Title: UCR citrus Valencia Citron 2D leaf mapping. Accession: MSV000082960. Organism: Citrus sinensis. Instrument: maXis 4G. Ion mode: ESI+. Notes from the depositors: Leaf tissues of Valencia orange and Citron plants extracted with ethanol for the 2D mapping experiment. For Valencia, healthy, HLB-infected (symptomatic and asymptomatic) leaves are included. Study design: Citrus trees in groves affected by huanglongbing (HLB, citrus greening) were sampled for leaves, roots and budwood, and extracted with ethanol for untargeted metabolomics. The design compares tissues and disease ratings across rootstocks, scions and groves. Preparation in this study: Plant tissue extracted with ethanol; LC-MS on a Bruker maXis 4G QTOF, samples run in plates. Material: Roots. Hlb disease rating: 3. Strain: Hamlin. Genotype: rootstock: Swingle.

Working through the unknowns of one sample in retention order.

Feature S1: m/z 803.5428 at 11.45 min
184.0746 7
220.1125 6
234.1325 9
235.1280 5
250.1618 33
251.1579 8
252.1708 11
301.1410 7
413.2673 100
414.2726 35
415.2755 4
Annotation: Ion formula probably C48H76NaO8+. A better scan would help confirm this.
Peak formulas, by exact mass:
  413.2673: C24H38NaO4+
  301.1410: C16H22NaO4+

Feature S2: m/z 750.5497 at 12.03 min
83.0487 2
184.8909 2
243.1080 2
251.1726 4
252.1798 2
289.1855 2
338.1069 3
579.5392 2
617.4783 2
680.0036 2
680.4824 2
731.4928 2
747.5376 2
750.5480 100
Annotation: The ion is C41H77NNaO9+. Another ion of the same compound would help confirm this.

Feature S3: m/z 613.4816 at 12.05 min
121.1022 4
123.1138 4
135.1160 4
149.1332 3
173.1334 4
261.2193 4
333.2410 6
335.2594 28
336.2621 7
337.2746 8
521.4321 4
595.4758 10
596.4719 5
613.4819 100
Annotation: Ion formula probably C39H65O5+.
Peak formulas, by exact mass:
  613.4819: precursor
  337.2746: C21H37O3+
  335.2594: C21H35O3+
  173.1334: C13H17+
  149.1332: C11H17+
  121.1022: C9H13+

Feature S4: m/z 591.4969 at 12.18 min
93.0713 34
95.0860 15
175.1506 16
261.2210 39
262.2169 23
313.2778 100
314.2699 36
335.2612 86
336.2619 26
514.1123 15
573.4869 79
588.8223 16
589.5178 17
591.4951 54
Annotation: Mass differences fit H2O to 573.4869. By mass alone: 95.0860 C7H11+.

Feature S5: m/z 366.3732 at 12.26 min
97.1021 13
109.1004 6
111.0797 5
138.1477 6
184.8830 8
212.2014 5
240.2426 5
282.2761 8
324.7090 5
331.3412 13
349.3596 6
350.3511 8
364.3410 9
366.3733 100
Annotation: The ion is C24H48NO+. A better scan would help confirm this.

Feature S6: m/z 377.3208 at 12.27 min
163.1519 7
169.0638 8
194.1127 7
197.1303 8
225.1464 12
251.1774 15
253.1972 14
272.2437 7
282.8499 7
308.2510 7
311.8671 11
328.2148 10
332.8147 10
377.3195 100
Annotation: Ion formula probably C28H41+. A better scan would help confirm this.

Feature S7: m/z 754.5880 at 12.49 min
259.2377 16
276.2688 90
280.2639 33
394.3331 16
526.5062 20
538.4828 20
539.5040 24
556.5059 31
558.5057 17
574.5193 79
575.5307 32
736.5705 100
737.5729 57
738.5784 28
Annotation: The ion is C43H80NO9+.
Peak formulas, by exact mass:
  574.5193: C37H68NO3+ loss of C6H12O6
  558.5057: C40H64N+ loss of C3H16O9
  539.5040: C34H67O4+
  538.4828: C33H64NO4+
  394.3331: C24H44NO3+
  280.2639: C18H34NO+
  276.2688: C19H34N+

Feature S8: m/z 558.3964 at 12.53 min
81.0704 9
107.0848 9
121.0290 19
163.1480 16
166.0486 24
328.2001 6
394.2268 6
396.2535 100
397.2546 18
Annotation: By mass alone: 163.1480 C12H19+, 81.0704 C6H9+.

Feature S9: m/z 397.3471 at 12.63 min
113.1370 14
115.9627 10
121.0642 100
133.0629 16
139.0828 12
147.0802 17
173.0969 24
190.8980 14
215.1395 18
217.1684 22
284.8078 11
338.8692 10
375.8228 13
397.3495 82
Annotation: By mass alone: 147.0802 C10H11O+.

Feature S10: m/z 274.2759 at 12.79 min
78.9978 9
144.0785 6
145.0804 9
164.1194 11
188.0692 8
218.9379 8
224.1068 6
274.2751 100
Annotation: Ion formula probably C16H36NO2+. A better scan would help confirm this.

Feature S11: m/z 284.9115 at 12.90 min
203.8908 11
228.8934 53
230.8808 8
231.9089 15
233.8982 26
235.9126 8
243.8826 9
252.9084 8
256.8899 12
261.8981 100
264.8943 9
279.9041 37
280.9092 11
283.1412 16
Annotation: Likely inorganic or metal-containing ion.

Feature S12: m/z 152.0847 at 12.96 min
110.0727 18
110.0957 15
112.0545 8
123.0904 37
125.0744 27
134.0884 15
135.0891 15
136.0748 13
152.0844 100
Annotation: Mass differences fit HCN to 125.0744, C2H2O to 110.0727.

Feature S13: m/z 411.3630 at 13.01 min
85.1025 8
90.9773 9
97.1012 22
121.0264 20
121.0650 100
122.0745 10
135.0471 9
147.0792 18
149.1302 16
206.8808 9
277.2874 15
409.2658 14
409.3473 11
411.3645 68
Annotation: Ion formula probably C29H47O+.
Peak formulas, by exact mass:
  411.3645: precursor
  121.0650: C8H9O+
  97.1012: C7H13+
Chance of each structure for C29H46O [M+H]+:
  stigmast-1,4-dien-3-one, CCC(CCC(C)C1CCC2C3CCC4=CC(=O)C=CC4(C)C3CCC12C)C(C)C 18%
  5DFB5B8A-B23B-476A-A16D-E3081D5A7195, CCC(CCC(C)C1CCC2C3CCC4=CC=CC(=O)C4(C)C3CCC12C)C(C)C 3%
  other 79%

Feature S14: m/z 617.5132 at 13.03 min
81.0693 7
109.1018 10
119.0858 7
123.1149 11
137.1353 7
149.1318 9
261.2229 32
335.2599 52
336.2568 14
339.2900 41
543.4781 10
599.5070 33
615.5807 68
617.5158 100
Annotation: C37H70NaO5+; most likely C37H70O5 as [M+Na]+. No structure assigned.

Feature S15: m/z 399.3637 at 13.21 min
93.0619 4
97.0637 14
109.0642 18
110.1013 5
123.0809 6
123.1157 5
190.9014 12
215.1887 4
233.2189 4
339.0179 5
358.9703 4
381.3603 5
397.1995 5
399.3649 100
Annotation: Ion formula probably C28H47O+.
